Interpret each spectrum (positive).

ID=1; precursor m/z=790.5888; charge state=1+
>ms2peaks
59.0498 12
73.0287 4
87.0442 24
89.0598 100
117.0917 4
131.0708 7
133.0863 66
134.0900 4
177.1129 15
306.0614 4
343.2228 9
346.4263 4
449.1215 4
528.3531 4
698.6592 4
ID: Best ion formula, uncertain: C39H84NO14+. Confidence 0.58. Elutes at 6.1 min.
Chance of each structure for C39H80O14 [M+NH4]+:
- 0.47 CCCCCCCCCCCCCOCCOCCOCCOCCOCCOCCOCCOCCOCCOCCOCCOCCOCCO
- 0.53 something else

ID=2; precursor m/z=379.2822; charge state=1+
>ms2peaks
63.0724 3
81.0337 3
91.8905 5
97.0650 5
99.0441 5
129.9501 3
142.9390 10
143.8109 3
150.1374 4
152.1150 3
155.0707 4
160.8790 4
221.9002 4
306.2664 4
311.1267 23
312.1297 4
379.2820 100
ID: Best ion formula, uncertain: C21H40NaO4+. Another ion of the same compound would help confirm this. Elutes at 5.1 min.

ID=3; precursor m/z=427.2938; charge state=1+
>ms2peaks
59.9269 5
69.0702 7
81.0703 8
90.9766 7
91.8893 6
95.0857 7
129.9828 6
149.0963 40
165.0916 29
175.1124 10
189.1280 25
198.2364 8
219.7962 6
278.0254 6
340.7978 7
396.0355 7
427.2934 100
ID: Low-mass fragments fit 165.0916 C10H13O2+, 149.0963 C10H13O+, 95.0857 C7H11+, 81.0703 C6H9+, 69.0702 C5H9+. Elutes at 5.3 min.

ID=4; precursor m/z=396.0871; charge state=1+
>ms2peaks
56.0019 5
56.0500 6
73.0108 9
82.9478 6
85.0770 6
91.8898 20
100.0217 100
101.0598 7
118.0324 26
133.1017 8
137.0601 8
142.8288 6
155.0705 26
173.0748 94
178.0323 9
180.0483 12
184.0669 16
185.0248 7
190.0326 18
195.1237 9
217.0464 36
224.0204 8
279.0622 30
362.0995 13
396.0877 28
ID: Mass differences fit H2S to 362.0995. Low-mass fragments fit 155.0705 C8H11O3+, 137.0601 C8H9O2+, 133.1017 C10H13+, 101.0598 C5H9O2+, 56.0500 C3H6N+. Elutes at 4.4 min.

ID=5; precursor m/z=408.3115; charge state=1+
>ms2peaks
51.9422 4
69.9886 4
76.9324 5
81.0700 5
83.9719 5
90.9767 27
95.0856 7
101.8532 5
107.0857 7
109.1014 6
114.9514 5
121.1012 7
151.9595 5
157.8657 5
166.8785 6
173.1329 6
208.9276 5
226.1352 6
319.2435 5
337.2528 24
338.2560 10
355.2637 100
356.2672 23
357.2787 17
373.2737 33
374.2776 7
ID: Tentatively 7alpha-hydroxy-3-oxo-5beta-cholan-24-oate, CC(CCC(=O)O)C1CCC2C3C(O)CC4CC(=O)CCC4(C)C3CCC12C or a related isomer (C24H38O4, [M+NH4]+). Class: Steroids and steroid derivatives. Confidence 0.64. Elutes at 5.6 min.
Chance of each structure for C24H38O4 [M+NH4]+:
- 0.39 7alpha-hydroxy-3-oxo-5beta-cholan-24-oate, CC(CCC(=O)O)C1CCC2C3C(O)CC4CC(=O)CCC4(C)C3CCC12C
- 0.24 12alpha-hydroxy-3-oxo-5beta-cholan-24-oate, CC(CCC(=O)O)C1CCC2C3CCC4CC(=O)CCC4(C)C3CC(O)C12C
- 0.06 3beta-Hydroxy-11-oxo-5beta-cholan-24-oic Acid, CC(CCC(=O)O)C1CCC2C3CCC4CC(O)CCC4(C)C3C(=O)CC12C
- 0.05 CC(CCC(=O)O)C1CCC2C3CC(=O)C4CC(O)CCC4(C)C3CCC12C
- 0.26 something else

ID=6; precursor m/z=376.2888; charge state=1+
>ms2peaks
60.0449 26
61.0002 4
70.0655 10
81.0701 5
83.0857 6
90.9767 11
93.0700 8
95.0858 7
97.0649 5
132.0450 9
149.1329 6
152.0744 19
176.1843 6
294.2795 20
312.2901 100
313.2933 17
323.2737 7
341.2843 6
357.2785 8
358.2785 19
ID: Ion C20H42NO3S+, likely [M+H]+ of C20H41NO3S; structure open. Confidence 0.82. Elutes at 5.2 min.

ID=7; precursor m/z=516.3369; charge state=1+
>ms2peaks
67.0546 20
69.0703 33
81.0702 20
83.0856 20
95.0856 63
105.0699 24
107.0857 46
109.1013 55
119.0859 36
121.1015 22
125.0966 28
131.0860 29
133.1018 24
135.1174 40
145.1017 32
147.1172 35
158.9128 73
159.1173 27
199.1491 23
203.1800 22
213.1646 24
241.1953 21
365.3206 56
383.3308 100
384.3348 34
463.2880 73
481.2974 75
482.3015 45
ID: Low-mass fragments fit 135.1174 C10H15+, 119.0859 C9H11+, 109.1013 C8H13+, 107.0857 C8H11+, 95.0856 C7H11+. Elutes at 4.8 min.

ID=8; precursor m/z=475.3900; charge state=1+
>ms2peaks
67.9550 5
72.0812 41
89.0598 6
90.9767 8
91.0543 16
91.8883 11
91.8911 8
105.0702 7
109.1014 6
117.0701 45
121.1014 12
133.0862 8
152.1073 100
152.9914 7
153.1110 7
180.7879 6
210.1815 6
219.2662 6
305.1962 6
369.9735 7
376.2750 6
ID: Best ion formula, uncertain: C29H51N2O3+. Confidence 0.73. Elutes at 6.6 min.
Chance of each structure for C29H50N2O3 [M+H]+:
- 0.12 CCCCCCCCCCCCCCC(=O)NC(C(=O)NC(CO)Cc1ccccc1)C(C)C (in silico)
- 0.88 something else

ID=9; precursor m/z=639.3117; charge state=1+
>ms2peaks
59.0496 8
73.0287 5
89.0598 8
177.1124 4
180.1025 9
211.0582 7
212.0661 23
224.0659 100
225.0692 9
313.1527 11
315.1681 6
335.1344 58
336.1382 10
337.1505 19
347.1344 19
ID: Low-mass fragments fit 89.0598 C4H9O2+, 73.0287 C3H5O2+, 59.0496 C3H7O+. Elutes at 4.4 min.

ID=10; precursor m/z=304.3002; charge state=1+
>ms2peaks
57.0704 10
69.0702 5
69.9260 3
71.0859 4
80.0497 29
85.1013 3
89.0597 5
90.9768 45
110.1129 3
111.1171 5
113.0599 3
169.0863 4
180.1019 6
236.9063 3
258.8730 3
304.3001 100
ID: [M]+ of C21H38N; probably Cetylpyridinium, CCCCCCCCCCCCCCCC[n+]1ccccc1 or a near isomer. Elutes at 6.1 min.

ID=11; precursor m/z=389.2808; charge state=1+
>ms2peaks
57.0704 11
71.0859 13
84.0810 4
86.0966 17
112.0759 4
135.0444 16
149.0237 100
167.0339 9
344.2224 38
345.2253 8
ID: Ion C23H37N2O3+, likely [M+NH4]+ of C23H33NO3; structure open. Class: Benzodioxoles. A better scan would help confirm this. Confidence 0.86. Elutes at 5.7 min.
Chance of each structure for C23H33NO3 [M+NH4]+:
- 0.17 11-(1,3-benzodioxol-5-yl)-1-piperidin-1-ylundec-10-en-1-one, O=C(CCCCCCCCC=Cc1ccc2c(c1)OCO2)N1CCCCC1 (in silico)
- 0.83 something else

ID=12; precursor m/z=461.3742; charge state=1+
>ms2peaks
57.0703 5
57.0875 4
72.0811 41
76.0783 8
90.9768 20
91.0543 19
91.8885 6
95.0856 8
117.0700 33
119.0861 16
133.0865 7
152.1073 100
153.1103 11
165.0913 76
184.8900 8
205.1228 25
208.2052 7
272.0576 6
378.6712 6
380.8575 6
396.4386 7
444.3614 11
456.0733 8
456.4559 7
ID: Ion C28H49N2O3+, likely [M+H]+ of C28H48N2O3; structure open. Confidence 0.75. Elutes at 6.4 min.
Chance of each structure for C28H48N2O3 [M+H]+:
- 0.18 CCCCCCCCCCCCCC(=O)NC(C(=O)NC(CO)Cc1ccccc1)C(C)C (in silico)
- 0.82 something else

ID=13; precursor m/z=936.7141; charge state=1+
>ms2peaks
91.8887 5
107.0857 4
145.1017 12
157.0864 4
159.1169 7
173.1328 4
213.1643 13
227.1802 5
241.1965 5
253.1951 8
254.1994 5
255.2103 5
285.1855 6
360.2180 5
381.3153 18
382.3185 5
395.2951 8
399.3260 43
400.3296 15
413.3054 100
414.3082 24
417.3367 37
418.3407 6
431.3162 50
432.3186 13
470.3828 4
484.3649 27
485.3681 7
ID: Low-mass fragments fit 159.1169 C12H15+, 145.1017 C11H13+. Elutes at 4.3 min.

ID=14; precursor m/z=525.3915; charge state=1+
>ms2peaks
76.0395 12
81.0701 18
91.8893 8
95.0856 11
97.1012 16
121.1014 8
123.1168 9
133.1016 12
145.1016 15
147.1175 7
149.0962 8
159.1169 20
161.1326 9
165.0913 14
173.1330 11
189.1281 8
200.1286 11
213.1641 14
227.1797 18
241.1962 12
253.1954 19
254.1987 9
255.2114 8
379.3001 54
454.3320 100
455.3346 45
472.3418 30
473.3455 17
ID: Ion C29H53N2O6+, likely [M+NH4]+ of C29H49NO6; structure open. Confidence 0.88. Elutes at 4.5 min.
Chance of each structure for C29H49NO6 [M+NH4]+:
- 0.13 CC(CCCC(C)C1CCC2C3C(O)CC4CC(O)CCC4(C)C3CC(O)C12C)C(=O)NCC(=O)O (in silico)
- 0.87 something else

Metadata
Organism: Homo sapiens
Acquired on: Q Exactive
Preparation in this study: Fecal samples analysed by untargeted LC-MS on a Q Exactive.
Clinical group: inflammatory bowel disease
Material: feces
Study: IBD Stool Samples Metabolomics
Repository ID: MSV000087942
